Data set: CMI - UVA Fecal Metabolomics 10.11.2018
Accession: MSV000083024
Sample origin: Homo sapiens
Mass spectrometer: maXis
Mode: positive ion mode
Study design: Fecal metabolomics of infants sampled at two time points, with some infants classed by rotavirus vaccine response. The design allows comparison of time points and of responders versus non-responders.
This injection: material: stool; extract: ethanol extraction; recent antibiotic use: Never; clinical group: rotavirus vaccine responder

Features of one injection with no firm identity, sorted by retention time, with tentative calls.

Spectrum(Spectrum="F1", Pepmass=216.1026, RtSeconds=149, mz=[81.033, 94.041, 95.047, 99.044, 125.006, 125.109, 126.014, 130.058, 139.098, 140.062, 141.059, 153.103, 157.080, 163.092], y=[4, 46, 6, 6, 14, 5, 5, 4, 6, 100, 4, 28, 7, 17], label=["C5H5O+", "C6H6O+•", "", "C5H7O2+", "", "", "", "", "", "C11H8+•", "", "", "", ""])
Assignment: Ion formula probably C13H14NO2+.

Spectrum(Spectrum="F2", Pepmass=270.0916, RtSeconds=151, mz=[81.033, 97.076, 98.084, 102.038, 124.076, 125.006, 130.056, 135.092, 148.075, 165.102, 176.050, 191.120, 224.100, 270.091], y=[21, 16, 36, 25, 10, 100, 51, 9, 11, 12, 65, 18, 30, 11], label=["C5H5O+", "C5H9N2+", "", "C4H8NS+", "C7H10NO+", "C6H5OS+", "", "C8H11N2+", "", "C9H13N2O+", "C5H10N3O2S+", "", "", "precursor"])
Assignment: C11H16N3O3S+; most likely C11H15N3O3S as [M+H]+. No structure assigned.

Spectrum(Spectrum="F3", Pepmass=377.1928, RtSeconds=151, mz=[84.079, 116.072, 138.056, 150.091, 188.070, 198.113, 215.142, 216.124, 234.134, 293.150, 341.172, 342.177, 359.183, 377.197], y=[8, 17, 8, 12, 10, 15, 14, 64, 8, 35, 100, 13, 34, 22], label=["", "C5H10NO2+", "", "C9H12NO+", "C11H10NO2+", "C10H16NO3+", "", "C10H18NO4+", "C10H20NO5+", "C15H21N2O4+", "C16H25N2O6+", "", "C16H27N2O7+", "precursor"])
Assignment: C16H29N2O8+; most likely C16H28N2O8 as [M+H]+. No structure assigned. Class: Carboxylic acids and derivatives.
Chance of each structure for C16H28N2O8 [M+H]+: CC(C)C(NCC(=O)C(O)C(O)C(O)CO)C(=O)N1CCCC1C(=O)O (in silico), p=9% | CC(C)C(NCC1(O)OC(CO)C(O)C1O)C(=O)N1CCCC1C(=O)O (in silico), p=5% | none of these, p=86%

Spectrum(Spectrum="F4", Pepmass=270.0916, RtSeconds=152, mz=[81.033, 97.076, 98.083, 101.071, 102.037, 120.081, 125.006, 130.057, 148.078, 170.063, 176.049, 177.103, 191.120, 224.100], y=[26, 16, 50, 21, 40, 17, 100, 73, 23, 14, 89, 14, 20, 30], label=["C5H5O+", "C5H9N2+", "", "C4H9N2O+", "C4H8NS+", "C8H10N+", "C6H5OS+", "", "", "C8H12NOS+", "C5H10N3O2S+", "C10H13N2O+", "", ""])
Assignment: C11H16N3O3S+; most likely C11H15N3O3S as [M+H]+. No structure assigned.

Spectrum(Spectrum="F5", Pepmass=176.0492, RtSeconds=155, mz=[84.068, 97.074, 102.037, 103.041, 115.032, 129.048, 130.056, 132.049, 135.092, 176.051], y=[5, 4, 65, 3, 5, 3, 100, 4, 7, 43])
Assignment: C5H10N3O2S+; most likely C5H9N3O2S as [M+H]+. No structure assigned.

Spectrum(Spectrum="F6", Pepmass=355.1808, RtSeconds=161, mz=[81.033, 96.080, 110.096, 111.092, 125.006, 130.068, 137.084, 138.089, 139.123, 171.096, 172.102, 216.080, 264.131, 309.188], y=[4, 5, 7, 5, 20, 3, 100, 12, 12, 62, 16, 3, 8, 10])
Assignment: Formula candidates: C16H27N4O3S+, score 0.20. By mass alone: 139.123 C8H15N2+, 96.080 C6H10N+.

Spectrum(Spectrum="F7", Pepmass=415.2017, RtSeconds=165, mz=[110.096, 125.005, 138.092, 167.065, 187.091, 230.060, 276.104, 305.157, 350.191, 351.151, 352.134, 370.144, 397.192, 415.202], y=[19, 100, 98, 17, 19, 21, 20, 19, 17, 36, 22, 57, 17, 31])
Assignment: Formula candidates: C18H31N4O5S+, score 0.21. Neutral losses: H2O to 397.192, C2H7N to 370.144. By mass alone: 138.092 C8H12NO+.

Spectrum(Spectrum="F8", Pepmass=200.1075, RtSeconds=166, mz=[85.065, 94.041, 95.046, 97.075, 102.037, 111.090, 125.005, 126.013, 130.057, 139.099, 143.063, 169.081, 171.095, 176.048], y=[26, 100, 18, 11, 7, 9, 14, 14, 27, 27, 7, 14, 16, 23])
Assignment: Formula candidates: C13H14NO+, score 0.41.

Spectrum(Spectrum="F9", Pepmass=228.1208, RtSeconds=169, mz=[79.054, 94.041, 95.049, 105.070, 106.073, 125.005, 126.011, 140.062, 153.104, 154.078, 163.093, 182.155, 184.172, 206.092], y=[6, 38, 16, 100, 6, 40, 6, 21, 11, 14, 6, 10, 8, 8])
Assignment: By mass alone: 105.070 C8H9+.

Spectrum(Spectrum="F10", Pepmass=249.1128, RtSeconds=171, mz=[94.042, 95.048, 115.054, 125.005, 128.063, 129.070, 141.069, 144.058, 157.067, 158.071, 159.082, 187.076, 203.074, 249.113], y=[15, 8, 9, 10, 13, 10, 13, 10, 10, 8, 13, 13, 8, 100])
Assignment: Composition C14H17O4+; not identified further. This scan alone may not settle the call.

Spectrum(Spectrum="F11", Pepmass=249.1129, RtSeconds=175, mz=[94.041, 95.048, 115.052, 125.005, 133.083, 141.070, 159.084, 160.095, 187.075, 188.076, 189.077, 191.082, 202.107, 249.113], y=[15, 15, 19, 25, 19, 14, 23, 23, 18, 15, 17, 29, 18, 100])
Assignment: Ion formula probably C14H17O4+. Much of the strong signal is not assigned to this ion.

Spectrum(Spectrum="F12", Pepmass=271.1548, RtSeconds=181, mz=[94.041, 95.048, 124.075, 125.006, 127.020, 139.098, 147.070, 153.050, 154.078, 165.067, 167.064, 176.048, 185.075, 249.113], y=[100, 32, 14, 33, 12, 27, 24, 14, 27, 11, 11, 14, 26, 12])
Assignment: Ion formula probably C14H23O5+. Another ion of the same compound would help confirm this. Much of the strong signal is not assigned to this ion.

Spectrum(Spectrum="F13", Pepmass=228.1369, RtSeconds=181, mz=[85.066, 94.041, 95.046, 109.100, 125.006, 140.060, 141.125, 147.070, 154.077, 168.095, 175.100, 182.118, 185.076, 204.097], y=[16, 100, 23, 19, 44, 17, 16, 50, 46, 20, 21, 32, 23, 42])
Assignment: By mass alone: 85.066 C5H9O+.

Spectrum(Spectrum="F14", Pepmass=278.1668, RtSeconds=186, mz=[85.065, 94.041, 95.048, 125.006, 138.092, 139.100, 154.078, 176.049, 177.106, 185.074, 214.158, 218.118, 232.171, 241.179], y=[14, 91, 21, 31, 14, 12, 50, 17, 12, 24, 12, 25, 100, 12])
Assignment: No confident match or formula.

Spectrum(Spectrum="F15", Pepmass=211.0975, RtSeconds=188, mz=[94.041, 95.049, 105.034, 106.037, 149.060, 150.064, 188.092], y=[5, 4, 55, 4, 100, 9, 12], label=["", "C6H7O+", "C7H5O+ benzoyl", "", "C9H9O2+ (piece *CCOC(=O)c1ccccc1)", "", ""])
Assignment: [M+H]+ of C11H14O4, probably 2-(2-Hydroxyethoxy)ethyl benzoate, O=C(OCCOCCO)c1ccccc1. Class: Benzene and substituted derivatives.
Chance of each structure for C11H14O4 [M+H]+: 2-(2-Hydroxyethoxy)ethyl benzoate, O=C(OCCOCCO)c1ccccc1, p=75% | none of these, p=25%

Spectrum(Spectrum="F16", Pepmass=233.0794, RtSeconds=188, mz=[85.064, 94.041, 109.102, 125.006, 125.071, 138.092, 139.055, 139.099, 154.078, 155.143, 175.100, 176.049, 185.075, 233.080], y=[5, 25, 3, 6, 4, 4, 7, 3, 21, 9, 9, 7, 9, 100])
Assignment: Composition C11H14NaO4+; not identified further. Another ion of the same compound would help confirm this.

Spectrum(Spectrum="F17", Pepmass=311.0815, RtSeconds=192, mz=[85.028, 92.049, 95.048, 107.085, 108.044, 125.007, 154.061, 156.012, 156.077, 218.023, 245.102, 251.130, 309.167, 311.083], y=[48, 14, 6, 7, 22, 7, 10, 24, 51, 7, 7, 7, 14, 100], label=["C4H5O2+", "C6H6N+", "C4H5N3+•", "C8H11+", "C4H4N4+•", "C6H5OS+", "C6H8N3O2+", "C6H6NO2S+", "C6H10N3O2+", "C6H8N3O4S+", "", "", "", "precursor"])
Assignment: [M+H]+ of C12H14N4O4S; best candidate, uncertain: Sulfadimethoxine, COc1cc(NS(=O)(=O)c2ccc(N)cc2)nc(OC)n1. Class: Benzene and substituted derivatives.
Chance of each structure for C12H14N4O4S [M+H]+: Sulfadimethoxine, COc1cc(NS(=O)(=O)c2ccc(N)cc2)nc(OC)n1, p=56% | sulphamoprine, COc1cc(OC)nc(NS(=O)(=O)c2ccc(N)cc2)n1, p=15% | Sulfadoxine, COc1ncnc(NS(=O)(=O)c2ccc(N)cc2)c1OC, p=10% | none of these, p=19%

Spectrum(Spectrum="F18", Pepmass=389.2691, RtSeconds=192, mz=[119.084, 145.101, 155.085, 157.103, 159.117, 169.102, 197.135, 211.147, 335.237, 353.247, 354.253, 371.259, 372.260, 389.269], y=[11, 16, 12, 11, 17, 11, 20, 20, 21, 100, 25, 78, 11, 13], label=["", "C11H13+", "C12H11+", "", "C12H15+", "C13H13+", "", "", "C24H31O+", "C24H33O2+", "", "C24H35O3+", "", "precursor"])
Assignment: Tentatively 2b-Hydroxycholate, CC(CCC(=O)O)C1CCC2C3C(O)CC4CC(O)C(O)CC4(C)C3CC(O)C12C or a related isomer (C24H40O6, [M+H-2H2O]+). Class: Steroids and steroid derivatives.

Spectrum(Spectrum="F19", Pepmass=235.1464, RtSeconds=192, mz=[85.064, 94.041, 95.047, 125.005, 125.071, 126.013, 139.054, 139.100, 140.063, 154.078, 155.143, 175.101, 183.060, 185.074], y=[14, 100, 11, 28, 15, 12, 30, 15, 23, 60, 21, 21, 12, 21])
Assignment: By mass alone: 125.071 C6H9N2O+.

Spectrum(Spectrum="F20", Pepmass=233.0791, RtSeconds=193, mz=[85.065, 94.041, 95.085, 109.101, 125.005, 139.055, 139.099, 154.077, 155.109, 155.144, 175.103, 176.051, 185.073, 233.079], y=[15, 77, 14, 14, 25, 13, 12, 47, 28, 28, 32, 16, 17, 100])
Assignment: Ion formula probably C11H14NaO4+. This scan alone may not settle the call.

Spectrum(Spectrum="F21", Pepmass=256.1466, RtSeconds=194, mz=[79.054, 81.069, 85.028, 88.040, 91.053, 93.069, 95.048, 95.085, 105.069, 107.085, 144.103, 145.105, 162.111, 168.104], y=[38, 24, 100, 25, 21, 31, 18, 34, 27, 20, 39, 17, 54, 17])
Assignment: By mass alone: 107.085 C8H11+, 93.069 C7H9+, 79.054 C6H7+.

Spectrum(Spectrum="F22", Pepmass=155.1072, RtSeconds=194, mz=[81.034, 81.068, 85.027, 93.069, 94.040, 95.050, 95.086, 96.090, 99.080, 109.064, 109.102, 137.096, 141.069, 155.108], y=[13, 10, 15, 15, 9, 11, 62, 10, 33, 10, 88, 13, 10, 100], label=["C5H5O+", "", "", "", "", "C6H7O+", "C7H11+", "", "C6H11O+", "", "C8H13+", "C9H13O+", "", "precursor"])
Assignment: Composition C9H15O2+; not identified further. This scan alone may not settle the call.
Chance of each structure for C9H14O2 [M+H]+: Octahydrocoumarin, trans-(-)-, O=C1CCC2CCCCC2O1, p=9% | 5-pentyl-3H-furan-2-one, CCCCCC1=CCC(=O)O1, p=5% | none of these, p=86%

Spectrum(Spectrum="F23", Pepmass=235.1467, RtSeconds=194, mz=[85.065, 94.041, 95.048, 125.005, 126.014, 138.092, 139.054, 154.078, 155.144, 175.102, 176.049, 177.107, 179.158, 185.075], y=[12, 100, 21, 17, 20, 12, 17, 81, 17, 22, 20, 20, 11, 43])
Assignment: By mass alone: 155.144 C10H19O+, 138.092 C8H12NO+, 85.065 C5H9O+.

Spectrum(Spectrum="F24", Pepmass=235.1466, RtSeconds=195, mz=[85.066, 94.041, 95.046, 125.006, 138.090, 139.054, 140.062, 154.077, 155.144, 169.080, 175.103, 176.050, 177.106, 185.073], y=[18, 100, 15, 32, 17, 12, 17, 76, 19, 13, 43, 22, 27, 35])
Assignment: Not annotated.

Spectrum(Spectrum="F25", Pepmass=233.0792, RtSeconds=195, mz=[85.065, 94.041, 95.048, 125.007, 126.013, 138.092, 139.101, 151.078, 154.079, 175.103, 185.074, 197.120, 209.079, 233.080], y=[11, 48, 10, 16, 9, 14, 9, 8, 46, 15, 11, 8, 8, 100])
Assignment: Ion formula probably C11H14NaO4+. This scan alone may not settle the call.

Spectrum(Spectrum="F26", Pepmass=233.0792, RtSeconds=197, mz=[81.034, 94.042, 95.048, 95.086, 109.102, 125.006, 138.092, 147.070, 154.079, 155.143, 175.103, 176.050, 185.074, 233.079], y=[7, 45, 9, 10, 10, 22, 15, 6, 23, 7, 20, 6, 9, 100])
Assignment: Ion formula probably C11H14NaO4+.

Spectrum(Spectrum="F27", Pepmass=211.0973, RtSeconds=197, mz=[94.041, 95.049, 105.034, 133.099, 139.131, 149.060, 150.064, 193.160, 193.179], y=[3, 7, 61, 4, 5, 100, 11, 4, 6], label=["", "C6H7O+", "C7H5O+ benzoyl", "", "", "C9H9O2+ (piece *CCOC(=O)c1ccccc1)", "", "", ""])
Assignment: [M+H]+ of C11H14O4, probably 2-(2-Hydroxyethoxy)ethyl benzoate, O=C(OCCOCCO)c1ccccc1. Class: Benzene and substituted derivatives. This scan alone may not settle the call.
Chance of each structure for C11H14O4 [M+H]+: 2-(2-Hydroxyethoxy)ethyl benzoate, O=C(OCCOCCO)c1ccccc1, p=77% | none of these, p=23%

Spectrum(Spectrum="F28", Pepmass=257.1545, RtSeconds=197, mz=[79.054, 81.070, 85.028, 88.039, 91.054, 93.069, 95.085, 105.069, 109.100, 121.066, 135.080, 144.102, 162.113, 249.151], y=[17, 28, 100, 29, 11, 15, 27, 19, 17, 21, 12, 23, 25, 14], label=["C6H7+", "C6H9+", "C4H5O2+", "", "C7H7+", "C7H9+", "C7H11+", "C8H9+", "", "C8H9O+", "C9H11O+", "", "", ""])
Assignment: Ion formula probably C17H21O2+. This scan alone may not settle the call.

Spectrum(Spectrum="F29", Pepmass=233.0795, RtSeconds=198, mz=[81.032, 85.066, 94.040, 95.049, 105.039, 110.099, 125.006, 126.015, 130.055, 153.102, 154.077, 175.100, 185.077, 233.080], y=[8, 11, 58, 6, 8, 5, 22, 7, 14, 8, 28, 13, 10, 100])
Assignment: Ion formula probably C11H14NaO4+. This scan alone may not settle the call.
